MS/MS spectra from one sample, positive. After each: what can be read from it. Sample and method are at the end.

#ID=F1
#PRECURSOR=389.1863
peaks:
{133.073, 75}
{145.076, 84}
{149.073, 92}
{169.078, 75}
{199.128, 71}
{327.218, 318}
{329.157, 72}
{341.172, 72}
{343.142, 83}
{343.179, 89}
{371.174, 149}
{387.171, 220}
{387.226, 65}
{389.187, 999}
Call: Neutral losses: H2O to 371.174, CH2O2 to 343.179. By mass alone: 145.076 C9H9N2+. Observed at 1.8 min.

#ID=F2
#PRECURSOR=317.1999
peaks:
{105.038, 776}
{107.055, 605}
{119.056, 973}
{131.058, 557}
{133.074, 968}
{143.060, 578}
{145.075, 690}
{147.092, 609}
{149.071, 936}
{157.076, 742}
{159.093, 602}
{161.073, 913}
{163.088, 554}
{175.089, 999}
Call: By mass alone: 157.076 C10H9N2+, 143.060 C9H7N2+. Observed at 1.8 min.

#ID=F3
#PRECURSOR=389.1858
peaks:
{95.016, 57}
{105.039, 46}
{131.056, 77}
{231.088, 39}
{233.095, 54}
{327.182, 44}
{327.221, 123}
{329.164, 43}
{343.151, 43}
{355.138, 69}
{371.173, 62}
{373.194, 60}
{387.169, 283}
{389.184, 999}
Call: Neutral losses: C2H4O2 to 329.164. Observed at 1.8 min.

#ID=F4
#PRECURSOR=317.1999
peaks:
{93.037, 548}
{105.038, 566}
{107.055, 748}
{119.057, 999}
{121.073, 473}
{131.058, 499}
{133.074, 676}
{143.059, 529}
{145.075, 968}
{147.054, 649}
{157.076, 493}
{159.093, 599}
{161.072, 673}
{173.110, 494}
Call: By mass alone: 157.076 C10H9N2+, 145.075 C9H9N2+. Observed at 2.0 min.

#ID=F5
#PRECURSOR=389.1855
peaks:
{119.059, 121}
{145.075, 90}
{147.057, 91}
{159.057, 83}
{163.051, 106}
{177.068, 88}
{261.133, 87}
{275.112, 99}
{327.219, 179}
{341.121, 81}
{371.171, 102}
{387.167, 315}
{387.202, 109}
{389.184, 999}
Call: Unknown. Observed at 1.6 min.

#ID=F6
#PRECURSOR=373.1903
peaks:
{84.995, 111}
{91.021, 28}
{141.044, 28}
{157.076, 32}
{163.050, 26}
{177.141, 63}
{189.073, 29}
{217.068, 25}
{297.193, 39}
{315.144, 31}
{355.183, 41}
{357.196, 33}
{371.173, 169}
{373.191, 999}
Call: Best ion formula, uncertain: C24H25N2O2+. A better scan would help confirm this. Observed at 2.0 min.

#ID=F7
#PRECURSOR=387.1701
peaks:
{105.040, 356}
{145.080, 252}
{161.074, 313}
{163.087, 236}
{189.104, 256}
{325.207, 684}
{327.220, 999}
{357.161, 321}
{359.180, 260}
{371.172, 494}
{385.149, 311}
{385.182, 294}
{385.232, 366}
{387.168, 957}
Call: No annotation. Observed at 1.6 min.

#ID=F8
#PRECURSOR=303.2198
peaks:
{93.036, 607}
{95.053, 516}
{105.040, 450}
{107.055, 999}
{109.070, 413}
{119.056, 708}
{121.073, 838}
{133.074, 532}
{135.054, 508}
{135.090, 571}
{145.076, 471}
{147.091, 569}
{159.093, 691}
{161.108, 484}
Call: No confident match or formula. Observed at 1.9 min.

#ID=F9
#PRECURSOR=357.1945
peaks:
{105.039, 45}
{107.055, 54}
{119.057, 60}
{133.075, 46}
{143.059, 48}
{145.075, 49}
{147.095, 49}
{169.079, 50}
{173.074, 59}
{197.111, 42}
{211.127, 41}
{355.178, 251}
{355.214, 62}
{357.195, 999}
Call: By mass alone: 145.075 C9H9N2+. Ranked ion formulas (unconfirmed): C17H30N2O4P+, score 0.14. Observed at 1.8 min.

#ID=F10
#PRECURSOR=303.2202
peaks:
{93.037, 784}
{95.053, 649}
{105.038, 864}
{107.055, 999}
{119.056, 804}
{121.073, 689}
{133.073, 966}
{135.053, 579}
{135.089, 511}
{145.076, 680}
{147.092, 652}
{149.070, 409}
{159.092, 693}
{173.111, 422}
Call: No confident match or formula. Observed at 2.0 min.

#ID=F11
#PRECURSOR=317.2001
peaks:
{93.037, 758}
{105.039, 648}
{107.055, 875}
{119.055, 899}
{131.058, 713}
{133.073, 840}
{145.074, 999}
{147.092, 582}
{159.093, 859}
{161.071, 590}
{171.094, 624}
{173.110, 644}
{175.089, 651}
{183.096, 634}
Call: Unassigned. Observed at 1.4 min.

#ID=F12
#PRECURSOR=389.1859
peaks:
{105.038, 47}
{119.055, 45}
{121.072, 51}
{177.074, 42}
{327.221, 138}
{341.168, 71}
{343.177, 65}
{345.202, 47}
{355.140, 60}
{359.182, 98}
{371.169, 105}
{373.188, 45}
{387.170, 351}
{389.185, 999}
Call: Unassigned. Observed at 1.7 min.

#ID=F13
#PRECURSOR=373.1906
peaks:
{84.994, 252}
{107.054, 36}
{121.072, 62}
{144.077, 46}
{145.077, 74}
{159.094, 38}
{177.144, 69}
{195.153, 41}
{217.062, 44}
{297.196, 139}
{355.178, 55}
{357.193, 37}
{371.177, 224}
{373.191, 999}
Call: Best ion formula, uncertain: C24H25N2O2+. A better scan would help confirm this. Observed at 2.0 min.

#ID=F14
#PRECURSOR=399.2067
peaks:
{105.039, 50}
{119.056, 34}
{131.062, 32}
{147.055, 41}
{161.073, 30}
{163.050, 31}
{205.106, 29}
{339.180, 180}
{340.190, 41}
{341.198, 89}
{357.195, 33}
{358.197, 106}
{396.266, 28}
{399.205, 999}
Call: Neutral losses: C2H2O to 357.195. Observed at 1.6 min.

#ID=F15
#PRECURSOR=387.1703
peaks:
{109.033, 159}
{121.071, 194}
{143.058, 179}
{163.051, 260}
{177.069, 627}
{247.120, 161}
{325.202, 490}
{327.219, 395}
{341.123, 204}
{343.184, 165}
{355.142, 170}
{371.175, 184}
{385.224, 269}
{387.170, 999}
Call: No annotation. Observed at 1.5 min.

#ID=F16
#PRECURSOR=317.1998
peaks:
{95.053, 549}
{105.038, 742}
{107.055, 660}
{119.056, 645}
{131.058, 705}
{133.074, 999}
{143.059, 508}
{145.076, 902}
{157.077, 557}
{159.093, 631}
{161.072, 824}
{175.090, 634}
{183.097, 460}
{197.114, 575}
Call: By mass alone: 157.077 C10H9N2+, 145.076 C9H9N2+. Observed at 1.5 min.

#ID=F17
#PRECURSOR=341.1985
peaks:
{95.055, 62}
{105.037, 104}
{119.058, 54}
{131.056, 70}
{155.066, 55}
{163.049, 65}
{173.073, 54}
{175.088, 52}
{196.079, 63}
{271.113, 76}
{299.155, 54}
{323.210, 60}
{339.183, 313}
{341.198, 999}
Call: No confident match or formula. Observed at 2.0 min.

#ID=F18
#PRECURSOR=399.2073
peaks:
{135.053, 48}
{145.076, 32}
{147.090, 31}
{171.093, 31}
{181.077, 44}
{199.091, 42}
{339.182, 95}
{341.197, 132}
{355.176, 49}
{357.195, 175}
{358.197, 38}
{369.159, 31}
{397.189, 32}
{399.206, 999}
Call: Neutral losses: C2H2O to 357.195. By mass alone: 145.076 C9H9N2+. Observed at 1.6 min.

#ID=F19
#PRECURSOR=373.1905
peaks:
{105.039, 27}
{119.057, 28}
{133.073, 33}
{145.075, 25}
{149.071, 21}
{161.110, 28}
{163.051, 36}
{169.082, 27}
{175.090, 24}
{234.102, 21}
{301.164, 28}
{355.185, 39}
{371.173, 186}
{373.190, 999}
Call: Best ion formula, uncertain: C24H25N2O2+. A better scan would help confirm this. Observed at 2.0 min.

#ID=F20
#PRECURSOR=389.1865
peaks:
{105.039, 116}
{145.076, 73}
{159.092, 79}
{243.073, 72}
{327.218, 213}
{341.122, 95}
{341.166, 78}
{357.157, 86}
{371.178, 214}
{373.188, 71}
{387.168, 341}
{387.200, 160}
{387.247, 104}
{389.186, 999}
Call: By mass alone: 145.076 C9H9N2+. Observed at 1.7 min.

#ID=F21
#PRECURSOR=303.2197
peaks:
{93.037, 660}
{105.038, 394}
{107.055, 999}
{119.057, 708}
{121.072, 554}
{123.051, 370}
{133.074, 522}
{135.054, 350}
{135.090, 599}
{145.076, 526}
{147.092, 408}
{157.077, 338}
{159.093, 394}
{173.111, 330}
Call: By mass alone: 145.076 C9H9N2+. Observed at 1.9 min.

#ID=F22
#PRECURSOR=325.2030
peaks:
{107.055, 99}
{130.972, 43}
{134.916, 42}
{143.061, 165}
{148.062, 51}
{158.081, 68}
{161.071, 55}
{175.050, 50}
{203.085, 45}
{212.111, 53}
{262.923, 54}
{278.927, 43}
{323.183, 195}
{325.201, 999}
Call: By mass alone: 143.061 C9H7N2+. Observed at 2.0 min.

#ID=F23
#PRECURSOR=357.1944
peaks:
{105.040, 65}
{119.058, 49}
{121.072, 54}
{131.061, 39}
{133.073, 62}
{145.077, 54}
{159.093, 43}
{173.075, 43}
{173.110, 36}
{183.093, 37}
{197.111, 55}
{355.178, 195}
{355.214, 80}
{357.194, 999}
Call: By mass alone: 145.077 C9H9N2+. Observed at 2.0 min.

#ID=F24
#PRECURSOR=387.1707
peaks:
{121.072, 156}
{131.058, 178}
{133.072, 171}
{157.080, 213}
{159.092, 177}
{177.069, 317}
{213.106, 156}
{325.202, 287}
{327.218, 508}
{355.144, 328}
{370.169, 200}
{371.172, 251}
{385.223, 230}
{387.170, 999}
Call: Best ion formula, uncertain: C24H23N2O3+. Another ion of the same compound would help confirm this. Observed at 1.5 min.

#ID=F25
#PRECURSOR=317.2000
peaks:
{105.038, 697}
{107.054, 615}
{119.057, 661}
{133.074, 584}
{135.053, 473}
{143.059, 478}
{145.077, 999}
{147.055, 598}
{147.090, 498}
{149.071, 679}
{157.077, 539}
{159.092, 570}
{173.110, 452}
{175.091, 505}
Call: By mass alone: 145.077 C9H9N2+. Observed at 1.4 min.

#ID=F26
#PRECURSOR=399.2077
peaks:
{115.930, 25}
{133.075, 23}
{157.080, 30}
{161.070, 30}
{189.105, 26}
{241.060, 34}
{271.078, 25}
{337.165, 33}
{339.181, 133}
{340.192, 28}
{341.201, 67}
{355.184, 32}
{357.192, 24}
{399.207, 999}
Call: Not annotated. Observed at 1.6 min.

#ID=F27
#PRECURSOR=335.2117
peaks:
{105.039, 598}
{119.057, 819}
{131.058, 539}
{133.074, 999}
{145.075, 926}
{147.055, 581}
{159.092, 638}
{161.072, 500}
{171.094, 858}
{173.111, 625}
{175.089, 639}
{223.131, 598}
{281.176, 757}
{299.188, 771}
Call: Unassigned. Observed at 2.0 min.

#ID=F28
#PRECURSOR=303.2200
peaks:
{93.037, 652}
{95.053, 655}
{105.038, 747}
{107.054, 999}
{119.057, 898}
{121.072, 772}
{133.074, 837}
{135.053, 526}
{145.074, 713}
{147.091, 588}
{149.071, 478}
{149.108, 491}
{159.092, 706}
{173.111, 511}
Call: By mass alone: 149.108 C9H13N2+. Observed at 1.9 min.

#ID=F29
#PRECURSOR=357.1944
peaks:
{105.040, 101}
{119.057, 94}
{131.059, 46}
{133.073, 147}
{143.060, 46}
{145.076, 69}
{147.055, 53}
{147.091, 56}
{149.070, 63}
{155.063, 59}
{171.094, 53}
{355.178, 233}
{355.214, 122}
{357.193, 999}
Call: By mass alone: 147.055 C8H7N2O+, 145.076 C9H9N2+, 143.060 C9H7N2+. Observed at 1.8 min.

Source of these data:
Species: Sarcophyton glaucum
Acquired on: maXis
Preparation in this study: Dried coral extracted with dichloromethane-methanol (1:1); reverse-phase C18 LC, ESI positive mode on a Bruker maXis QTOF.
Run details: material: soft coral, dried; method: C18 reverse phase, ESI positive, maXis; setting: marine, 5-30 m depth; extract: dichloromethane-methanol (1:1)
Data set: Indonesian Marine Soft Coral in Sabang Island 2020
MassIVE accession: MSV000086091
